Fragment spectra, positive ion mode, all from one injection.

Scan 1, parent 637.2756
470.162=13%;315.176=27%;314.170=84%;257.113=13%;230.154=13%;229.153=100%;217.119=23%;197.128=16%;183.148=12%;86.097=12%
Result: By mass alone: 86.097 C5H12N+. Elutes at 220 s.

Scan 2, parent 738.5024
736.439=13%;533.156=8%;413.250=9%;382.300=23%;381.298=100%;361.148=9%;182.028=9%;164.008=12% (C2H8NNaO4P+);120.966=14%;96.922=8%
Result: Tentatively the lipid PE 34:2 (C39H74NO8P, [M+Na]+). This ion alone may not settle the call. (p = 0.64). Elutes at 551 s.

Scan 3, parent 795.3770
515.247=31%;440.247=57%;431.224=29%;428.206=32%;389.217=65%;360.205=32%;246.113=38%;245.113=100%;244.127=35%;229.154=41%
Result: Unknown. Elutes at 231 s.

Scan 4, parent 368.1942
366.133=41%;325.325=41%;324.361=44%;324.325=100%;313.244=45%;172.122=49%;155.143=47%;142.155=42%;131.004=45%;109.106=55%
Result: By mass alone: 155.143 C10H19O+. Elutes at 459 s.

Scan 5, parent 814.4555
779.421=11% (C37H59N6O12+ (H2O + NH3 lost));451.297=15%;440.250=21%;360.195=13%;339.186=16%;311.195=11%;286.137=12%;245.128=18% (C14H17N2O2+);244.130=100%;217.128=10% (C8H17N4O3+)
Result: Likely formula C37H63N7O13 ([M+H]+, ion C37H64N7O13+). A better scan would help confirm this. (p = 0.73). Elutes at 231 s.

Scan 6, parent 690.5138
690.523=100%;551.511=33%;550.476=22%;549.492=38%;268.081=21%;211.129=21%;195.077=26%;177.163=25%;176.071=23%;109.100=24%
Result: Tentative composition C38H74O8P+. The selected precursor is its M+1 isotope peak. Elutes at 602 s.

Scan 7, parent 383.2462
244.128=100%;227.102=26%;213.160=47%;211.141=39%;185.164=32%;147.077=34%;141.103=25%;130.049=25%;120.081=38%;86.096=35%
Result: By mass alone: 120.081 C8H10N+, 86.096 C5H12N+. Often a marker: 120.081 (phenylalanine immonium), 86.096 (leucine or isoleucine immonium); isomers are possible. Elutes at 232 s.

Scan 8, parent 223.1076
209.085=11%;207.064=9%;167.030=12%;165.083=10%;130.066=10% (C9H8N+ (C2H7NO3 lost));121.087=19%;120.080=100% (C8H10N+);104.057=10%;103.052=16%;84.047=13%
Result: Likely formula C11H14N2O3 ([M+H]+, ion C11H15N2O3+). Likely class: Carboxylic acids and derivatives. (p = 0.79). Elutes at 78 s.

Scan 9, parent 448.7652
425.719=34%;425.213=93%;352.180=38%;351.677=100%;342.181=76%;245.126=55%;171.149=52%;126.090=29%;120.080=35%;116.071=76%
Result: By mass alone: 120.080 C8H10N+, 116.071 C5H10NO2+. Often a marker: 120.080 (phenylalanine immonium); isomers are possible. Elutes at 251 s.

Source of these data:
Species: Pseudomonas aeruginosa
MS platform: maXis
Preparation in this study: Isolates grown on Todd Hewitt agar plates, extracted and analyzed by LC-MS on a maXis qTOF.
Medium: Todd Hewitt agar
Material: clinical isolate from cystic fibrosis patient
Dataset: CF Strains Todd Hewitt Agar
